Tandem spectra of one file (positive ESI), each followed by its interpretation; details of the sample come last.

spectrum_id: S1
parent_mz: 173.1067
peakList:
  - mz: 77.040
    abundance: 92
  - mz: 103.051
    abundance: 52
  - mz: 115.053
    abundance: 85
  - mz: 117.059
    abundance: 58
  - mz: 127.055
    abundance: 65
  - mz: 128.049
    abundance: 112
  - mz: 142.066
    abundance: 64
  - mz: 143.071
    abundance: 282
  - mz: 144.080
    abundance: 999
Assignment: The ion is C11H13N2+. Elutes at 7.2 min.

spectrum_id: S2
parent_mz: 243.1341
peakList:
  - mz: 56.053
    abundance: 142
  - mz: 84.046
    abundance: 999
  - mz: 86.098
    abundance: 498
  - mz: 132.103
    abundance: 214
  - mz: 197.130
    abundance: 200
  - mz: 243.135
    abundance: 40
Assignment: Neutral losses: CH2O2 to 197.130. Small ions: 132.103 C6H14NO2+. Elutes at 7.2 min.

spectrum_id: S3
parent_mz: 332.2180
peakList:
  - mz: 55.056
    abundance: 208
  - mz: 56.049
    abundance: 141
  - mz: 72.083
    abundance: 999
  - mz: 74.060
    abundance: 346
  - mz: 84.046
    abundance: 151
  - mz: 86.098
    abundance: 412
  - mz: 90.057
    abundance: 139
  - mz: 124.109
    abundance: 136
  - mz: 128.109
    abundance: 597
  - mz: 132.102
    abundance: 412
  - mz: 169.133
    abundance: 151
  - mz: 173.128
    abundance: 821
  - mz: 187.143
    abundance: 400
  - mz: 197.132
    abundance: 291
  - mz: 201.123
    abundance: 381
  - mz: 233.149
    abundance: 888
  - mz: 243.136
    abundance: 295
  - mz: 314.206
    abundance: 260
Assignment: C15H30N3O5+; most likely C15H29N3O5 as [M+H]+. No structure assigned. Class: Polypeptides. Elutes at 7.2 min.
Chance of each structure for C15H29N3O5 [M+H]+: Val-Thr-Leu, CC(C)CC(NC(=O)C(NC(=O)C(N)C(C)C)C(C)O)C(=O)O 0.12; Val-Thr-Ile, CCC(C)C(NC(=O)C(NC(=O)C(N)C(C)C)C(C)O)C(=O)O 0.05; other 0.83
Peaks: 56.049: C3H6N+; 74.060: C3H8NO+; 86.098: C5H12N+; 132.102: C6H14NO2+; 169.133: C9H17N2O+; 173.128: C8H17N2O2+; 187.143: C9H19N2O2+; 201.123: C9H17N2O3+; 233.149: C10H21N2O4+ (loss of C5H9NO); 314.206: C15H28N3O4+ (loss of H2O)

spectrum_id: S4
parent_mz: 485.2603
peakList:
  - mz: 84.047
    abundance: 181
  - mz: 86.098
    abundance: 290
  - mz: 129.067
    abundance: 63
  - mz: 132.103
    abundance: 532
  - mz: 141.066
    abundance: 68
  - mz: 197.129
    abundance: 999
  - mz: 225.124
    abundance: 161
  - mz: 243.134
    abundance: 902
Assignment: Ion formula probably C22H37N4O8+. Elutes at 7.2 min.
Peaks: 129.067: C5H9N2O2+; 132.103: C6H14NO2+; 141.066: C6H9N2O2+; 197.129: C10H17N2O2+; 225.124: C11H17N2O3+; 243.134: C11H19N2O4+

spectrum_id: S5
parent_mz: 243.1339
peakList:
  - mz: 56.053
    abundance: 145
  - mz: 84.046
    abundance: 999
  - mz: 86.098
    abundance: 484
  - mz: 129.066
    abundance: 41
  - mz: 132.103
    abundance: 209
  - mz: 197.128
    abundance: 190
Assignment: Neutral losses: CH2O2 to 197.128. Small ions: 132.103 C6H14NO2+. Elutes at 7.2 min.

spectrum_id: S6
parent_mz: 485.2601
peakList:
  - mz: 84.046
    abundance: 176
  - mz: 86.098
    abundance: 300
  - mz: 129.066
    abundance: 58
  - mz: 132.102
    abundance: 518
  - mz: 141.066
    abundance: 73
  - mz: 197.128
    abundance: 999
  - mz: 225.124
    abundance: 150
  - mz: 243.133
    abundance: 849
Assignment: Ion formula probably C22H37N4O8+. Class: Carboxylic acids and derivatives. Elutes at 7.2 min.
Peaks: 129.066: C5H9N2O2+; 132.102: C6H14NO2+; 141.066: C6H9N2O2+; 197.128: C10H17N2O2+; 225.124: C11H17N2O3+; 243.133: C11H19N2O4+

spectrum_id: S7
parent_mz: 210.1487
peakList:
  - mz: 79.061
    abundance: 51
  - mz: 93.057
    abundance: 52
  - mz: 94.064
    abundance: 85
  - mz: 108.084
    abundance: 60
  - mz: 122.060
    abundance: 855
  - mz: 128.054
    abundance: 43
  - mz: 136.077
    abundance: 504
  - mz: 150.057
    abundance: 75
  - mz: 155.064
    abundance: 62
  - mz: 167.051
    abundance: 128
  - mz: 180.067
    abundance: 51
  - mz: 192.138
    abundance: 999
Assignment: Ion formula probably C12H20NO2+. Elutes at 7.2 min.
Peaks: 122.060: C7H8NO+ (loss of C5H12O); 136.077: C8H10NO+ (loss of C4H10O); 192.138: C12H18NO+ (loss of H2O)

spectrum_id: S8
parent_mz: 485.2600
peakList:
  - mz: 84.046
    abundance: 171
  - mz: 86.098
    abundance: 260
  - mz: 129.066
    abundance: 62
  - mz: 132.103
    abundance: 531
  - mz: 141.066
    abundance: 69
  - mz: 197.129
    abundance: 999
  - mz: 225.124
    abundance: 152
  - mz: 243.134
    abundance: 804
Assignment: Ion formula probably C22H37N4O8+. Class: Carboxylic acids and derivatives. Elutes at 7.2 min.
Peaks: 129.066: C5H9N2O2+; 132.103: C6H14NO2+; 141.066: C6H9N2O2+; 197.129: C10H17N2O2+; 225.124: C11H17N2O3+; 243.134: C11H19N2O4+

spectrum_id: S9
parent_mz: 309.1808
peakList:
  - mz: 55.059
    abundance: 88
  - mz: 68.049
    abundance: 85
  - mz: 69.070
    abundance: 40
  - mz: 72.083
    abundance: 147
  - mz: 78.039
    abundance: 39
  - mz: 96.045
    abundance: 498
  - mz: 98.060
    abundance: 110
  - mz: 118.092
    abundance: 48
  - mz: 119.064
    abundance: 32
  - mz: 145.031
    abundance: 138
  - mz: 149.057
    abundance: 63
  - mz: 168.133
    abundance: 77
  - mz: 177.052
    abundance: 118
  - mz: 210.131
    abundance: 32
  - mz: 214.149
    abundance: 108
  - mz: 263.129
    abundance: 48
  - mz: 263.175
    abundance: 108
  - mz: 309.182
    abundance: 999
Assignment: Neutral losses: CH2O2 to 263.175. Small ions: 69.070 C5H9+. Tentative formulas, best first: C16H25N2O4+ 0.40. Elutes at 7.2 min.

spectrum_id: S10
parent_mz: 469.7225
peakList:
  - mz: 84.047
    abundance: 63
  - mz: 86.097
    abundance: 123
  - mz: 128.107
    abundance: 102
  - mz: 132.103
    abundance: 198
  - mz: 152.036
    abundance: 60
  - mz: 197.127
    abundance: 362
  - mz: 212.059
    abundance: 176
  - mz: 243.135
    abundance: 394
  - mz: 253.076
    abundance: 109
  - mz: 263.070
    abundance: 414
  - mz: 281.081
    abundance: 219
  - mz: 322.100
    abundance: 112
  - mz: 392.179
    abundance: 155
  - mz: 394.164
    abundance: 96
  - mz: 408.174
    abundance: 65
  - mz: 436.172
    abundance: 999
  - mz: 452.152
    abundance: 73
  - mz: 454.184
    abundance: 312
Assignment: Small ions: 132.103 C6H14NO2+, 86.097 C5H12N+. Elutes at 7.2 min.

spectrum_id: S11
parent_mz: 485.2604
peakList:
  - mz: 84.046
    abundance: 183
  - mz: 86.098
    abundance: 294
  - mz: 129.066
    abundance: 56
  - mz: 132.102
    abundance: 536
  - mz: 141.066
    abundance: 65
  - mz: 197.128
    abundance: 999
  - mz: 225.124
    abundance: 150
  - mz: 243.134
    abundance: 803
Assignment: Ion formula probably C22H37N4O8+. Class: Carboxylic acids and derivatives. Elutes at 7.2 min.
Peaks: 86.098: C5H12N+; 129.066: C5H9N2O2+; 132.102: C6H14NO2+; 141.066: C6H9N2O2+; 197.128: C10H17N2O2+; 225.124: C11H17N2O3+; 243.134: C11H19N2O4+

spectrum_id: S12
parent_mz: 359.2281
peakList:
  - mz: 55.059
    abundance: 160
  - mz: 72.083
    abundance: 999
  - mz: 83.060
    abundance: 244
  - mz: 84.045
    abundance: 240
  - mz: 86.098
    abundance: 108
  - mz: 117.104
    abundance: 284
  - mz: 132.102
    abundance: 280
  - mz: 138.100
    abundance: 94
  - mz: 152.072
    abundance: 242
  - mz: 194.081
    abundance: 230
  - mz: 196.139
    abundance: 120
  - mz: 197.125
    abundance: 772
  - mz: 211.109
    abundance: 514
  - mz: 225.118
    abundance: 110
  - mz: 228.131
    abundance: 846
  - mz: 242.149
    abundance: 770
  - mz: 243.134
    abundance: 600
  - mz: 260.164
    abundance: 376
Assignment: The ion is C16H31N4O5+. Elutes at 7.2 min.
Peaks: 83.060: C4H7N2+; 84.045: C4H6NO+; 132.102: C6H14NO2+; 152.072: C8H10NO2+; 194.081: C10H12NO3+; 197.125: C5H17N4O4+; 211.109: C10H15N2O3+; 225.118: C6H17N4O5+; 242.149: C11H20N3O3+; 243.134: C11H19N2O4+

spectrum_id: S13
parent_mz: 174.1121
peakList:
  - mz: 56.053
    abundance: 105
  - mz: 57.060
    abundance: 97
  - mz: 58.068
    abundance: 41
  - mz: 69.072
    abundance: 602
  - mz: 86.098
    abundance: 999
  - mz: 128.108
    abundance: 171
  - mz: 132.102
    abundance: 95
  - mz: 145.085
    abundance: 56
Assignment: Neutral losses: CH2O2 to 128.108. Small ions: 128.108 C7H14NO+. Elutes at 7.2 min.

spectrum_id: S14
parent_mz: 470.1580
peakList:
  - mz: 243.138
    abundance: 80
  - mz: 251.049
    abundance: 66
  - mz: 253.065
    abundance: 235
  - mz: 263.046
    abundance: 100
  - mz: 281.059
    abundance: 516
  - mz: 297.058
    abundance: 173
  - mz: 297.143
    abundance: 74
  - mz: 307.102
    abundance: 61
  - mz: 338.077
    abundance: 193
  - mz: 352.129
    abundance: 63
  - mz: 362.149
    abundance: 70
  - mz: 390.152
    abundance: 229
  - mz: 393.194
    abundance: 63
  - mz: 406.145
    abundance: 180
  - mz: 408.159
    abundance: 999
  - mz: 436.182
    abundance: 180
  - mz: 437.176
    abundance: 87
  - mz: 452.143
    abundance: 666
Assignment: Neutral losses: CH2O2 + H2O to 406.145. Elutes at 7.3 min.

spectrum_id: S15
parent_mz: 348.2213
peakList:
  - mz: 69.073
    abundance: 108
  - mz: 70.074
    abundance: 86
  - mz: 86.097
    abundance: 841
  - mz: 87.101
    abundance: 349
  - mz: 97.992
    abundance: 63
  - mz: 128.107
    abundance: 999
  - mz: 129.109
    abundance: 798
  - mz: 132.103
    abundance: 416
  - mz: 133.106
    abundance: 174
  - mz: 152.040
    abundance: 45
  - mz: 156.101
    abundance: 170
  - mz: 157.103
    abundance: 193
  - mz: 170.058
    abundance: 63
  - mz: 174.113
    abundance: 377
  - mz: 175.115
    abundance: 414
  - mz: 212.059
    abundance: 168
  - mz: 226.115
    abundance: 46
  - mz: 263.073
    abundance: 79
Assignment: The ion is C16H31N2O6+. What was isolated is the M+1 isotope of that ion. Elutes at 7.3 min.

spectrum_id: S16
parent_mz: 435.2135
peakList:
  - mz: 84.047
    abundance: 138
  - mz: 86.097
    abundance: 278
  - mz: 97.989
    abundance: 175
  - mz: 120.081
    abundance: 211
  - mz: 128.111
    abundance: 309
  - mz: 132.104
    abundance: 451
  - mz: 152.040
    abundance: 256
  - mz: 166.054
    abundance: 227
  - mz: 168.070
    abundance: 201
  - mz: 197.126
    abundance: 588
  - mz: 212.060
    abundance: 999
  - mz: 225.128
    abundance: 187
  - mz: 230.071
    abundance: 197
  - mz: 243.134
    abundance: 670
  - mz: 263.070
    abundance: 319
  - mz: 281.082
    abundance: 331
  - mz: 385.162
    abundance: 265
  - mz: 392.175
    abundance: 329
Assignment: Small ions: 120.081 C8H10N+, 86.097 C5H12N+. Often a marker: 120.081 (phenylalanine immonium), 86.097 (leucine or isoleucine immonium); isomers are possible. Elutes at 7.3 min.

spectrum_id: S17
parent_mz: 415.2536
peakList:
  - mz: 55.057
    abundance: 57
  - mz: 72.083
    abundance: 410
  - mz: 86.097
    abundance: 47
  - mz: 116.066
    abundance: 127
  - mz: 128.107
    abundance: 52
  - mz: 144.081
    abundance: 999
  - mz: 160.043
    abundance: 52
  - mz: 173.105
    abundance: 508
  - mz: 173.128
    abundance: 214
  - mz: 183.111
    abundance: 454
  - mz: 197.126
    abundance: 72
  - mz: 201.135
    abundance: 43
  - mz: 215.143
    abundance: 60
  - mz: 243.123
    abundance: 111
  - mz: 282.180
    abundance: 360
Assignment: C19H35N4O6+; most likely C19H34N4O6 as [M+H]+. No structure assigned. This scan alone may not settle the call. Elutes at 7.3 min.
Peaks: 86.097: C5H12N+; 128.107: C7H14NO+; 144.081: C10H10N+; 173.128: C8H17N2O2+; 201.135: C8H17N4O2+; 215.143: C15H19O+; 243.123: C12H19O5+

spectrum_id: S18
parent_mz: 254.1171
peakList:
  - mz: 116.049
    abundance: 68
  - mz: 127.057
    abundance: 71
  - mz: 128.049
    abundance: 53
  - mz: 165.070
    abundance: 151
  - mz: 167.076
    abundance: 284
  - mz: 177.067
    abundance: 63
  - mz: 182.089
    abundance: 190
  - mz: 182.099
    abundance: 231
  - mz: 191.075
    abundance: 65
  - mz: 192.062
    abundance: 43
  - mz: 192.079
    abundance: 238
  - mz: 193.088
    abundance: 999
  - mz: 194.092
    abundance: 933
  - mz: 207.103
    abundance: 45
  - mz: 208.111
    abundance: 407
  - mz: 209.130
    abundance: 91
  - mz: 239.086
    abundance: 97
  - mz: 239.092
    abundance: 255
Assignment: Neutral losses: CH2O2 to 208.111. Small ions: 116.049 C8H6N+. Elutes at 7.3 min.

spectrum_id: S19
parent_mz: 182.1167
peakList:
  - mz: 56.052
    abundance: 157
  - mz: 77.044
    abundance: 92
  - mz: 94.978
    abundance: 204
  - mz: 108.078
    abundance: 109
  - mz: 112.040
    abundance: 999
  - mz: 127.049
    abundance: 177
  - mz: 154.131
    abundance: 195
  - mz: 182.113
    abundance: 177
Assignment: C10H16NO2+; most likely C10H15NO2 as [M+H]+. No structure assigned. Elutes at 7.3 min.
Peaks: 112.040: C5H6NO2+ (loss of C5H10)

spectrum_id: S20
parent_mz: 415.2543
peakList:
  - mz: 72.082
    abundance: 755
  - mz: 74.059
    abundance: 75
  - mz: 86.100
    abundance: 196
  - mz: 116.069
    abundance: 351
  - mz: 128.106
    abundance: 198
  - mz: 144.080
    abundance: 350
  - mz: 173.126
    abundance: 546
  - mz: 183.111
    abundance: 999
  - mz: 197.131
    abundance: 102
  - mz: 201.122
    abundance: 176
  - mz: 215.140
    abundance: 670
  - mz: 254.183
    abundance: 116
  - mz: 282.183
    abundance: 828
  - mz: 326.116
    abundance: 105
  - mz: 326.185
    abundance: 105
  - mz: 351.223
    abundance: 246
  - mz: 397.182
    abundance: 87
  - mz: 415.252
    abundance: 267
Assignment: C19H35N4O6+; most likely C19H34N4O6 as [M+H]+. No structure assigned. Elutes at 7.3 min.
Chance of each structure for C19H34N4O6 [M+H]+: CC(C)C(N)C(=O)NC(C(=O)NC(C(=O)N1CCCC1C(=O)O)C(C)C)C(C)O (in silico) 0.10; other 0.90
Peaks: 72.082: C4H10N+; 74.059: C3H8NO+; 144.080: C10H10N+; 215.140: C10H19N2O3+; 351.223: C14H31N4O6+ (loss of C5H4); 415.252: precursor

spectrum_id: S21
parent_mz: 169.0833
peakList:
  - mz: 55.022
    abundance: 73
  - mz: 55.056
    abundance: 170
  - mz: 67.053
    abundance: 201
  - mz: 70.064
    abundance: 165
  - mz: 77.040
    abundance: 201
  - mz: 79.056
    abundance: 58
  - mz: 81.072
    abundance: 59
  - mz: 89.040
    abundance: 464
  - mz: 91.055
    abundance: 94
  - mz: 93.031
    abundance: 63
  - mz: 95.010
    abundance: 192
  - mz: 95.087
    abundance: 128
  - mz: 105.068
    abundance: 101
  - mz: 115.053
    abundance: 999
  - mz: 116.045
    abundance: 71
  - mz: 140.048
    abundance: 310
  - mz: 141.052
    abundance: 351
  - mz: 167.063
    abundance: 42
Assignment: Neutral losses: C2H4 to 141.052, CH2O2 + H2O to 105.068. Elutes at 7.3 min.

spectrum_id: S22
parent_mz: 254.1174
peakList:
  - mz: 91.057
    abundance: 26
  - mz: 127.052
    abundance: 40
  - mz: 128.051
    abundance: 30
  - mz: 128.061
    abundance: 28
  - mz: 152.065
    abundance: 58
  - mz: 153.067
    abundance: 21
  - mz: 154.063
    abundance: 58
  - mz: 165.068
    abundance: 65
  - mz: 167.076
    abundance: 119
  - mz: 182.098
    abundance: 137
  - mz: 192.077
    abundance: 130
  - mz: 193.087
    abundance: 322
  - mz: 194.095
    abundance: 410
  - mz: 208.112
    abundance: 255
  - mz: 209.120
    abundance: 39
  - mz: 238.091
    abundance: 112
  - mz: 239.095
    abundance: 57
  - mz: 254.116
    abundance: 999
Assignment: Ion formula probably C16H16NO2+. This spectrum alone may not be enough to confirm it. Elutes at 7.3 min.

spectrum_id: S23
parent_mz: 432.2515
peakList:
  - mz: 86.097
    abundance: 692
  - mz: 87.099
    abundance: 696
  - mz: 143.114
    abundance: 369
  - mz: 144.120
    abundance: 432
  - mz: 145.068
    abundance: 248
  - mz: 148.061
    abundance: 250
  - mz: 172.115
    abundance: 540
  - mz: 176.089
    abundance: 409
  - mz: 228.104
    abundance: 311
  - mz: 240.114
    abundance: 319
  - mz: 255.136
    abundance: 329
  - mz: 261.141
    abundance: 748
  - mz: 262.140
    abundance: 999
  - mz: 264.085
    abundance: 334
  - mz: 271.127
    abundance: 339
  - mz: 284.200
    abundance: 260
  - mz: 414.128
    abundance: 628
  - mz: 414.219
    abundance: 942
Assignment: Ion formula probably C19H35N4O7+. What was isolated is the M+1 isotope of that ion. Elutes at 7.4 min.

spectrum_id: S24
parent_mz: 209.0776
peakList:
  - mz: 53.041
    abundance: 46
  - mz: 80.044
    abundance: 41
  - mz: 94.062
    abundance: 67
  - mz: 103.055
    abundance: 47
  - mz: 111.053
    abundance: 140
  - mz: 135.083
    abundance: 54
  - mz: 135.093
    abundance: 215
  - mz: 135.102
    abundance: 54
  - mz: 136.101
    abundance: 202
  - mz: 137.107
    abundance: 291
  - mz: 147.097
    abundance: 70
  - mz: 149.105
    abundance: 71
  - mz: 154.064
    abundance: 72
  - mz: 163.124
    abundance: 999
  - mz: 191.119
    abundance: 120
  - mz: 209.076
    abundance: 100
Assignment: The ion is C9H14NaO4+. This ion alone may not settle the call. Much of the strong signal is not assigned to this ion. Elutes at 7.4 min.

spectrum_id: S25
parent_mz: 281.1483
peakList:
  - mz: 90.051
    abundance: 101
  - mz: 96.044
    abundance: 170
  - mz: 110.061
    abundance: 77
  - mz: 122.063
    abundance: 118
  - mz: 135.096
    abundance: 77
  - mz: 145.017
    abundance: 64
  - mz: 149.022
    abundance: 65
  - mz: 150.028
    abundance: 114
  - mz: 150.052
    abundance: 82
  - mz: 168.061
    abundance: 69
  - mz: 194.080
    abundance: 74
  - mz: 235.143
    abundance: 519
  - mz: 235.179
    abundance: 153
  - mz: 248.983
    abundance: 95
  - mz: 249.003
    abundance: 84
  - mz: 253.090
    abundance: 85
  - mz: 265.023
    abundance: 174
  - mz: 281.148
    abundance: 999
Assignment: Ion formula probably C14H21N2O4+. This scan alone may not settle the call. Elutes at 7.4 min.

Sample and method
Source given for the study: vinegar
Mass spectrometer: Agilent 5977B,  TripleTOF5600
Material: commercial vinegar
Study: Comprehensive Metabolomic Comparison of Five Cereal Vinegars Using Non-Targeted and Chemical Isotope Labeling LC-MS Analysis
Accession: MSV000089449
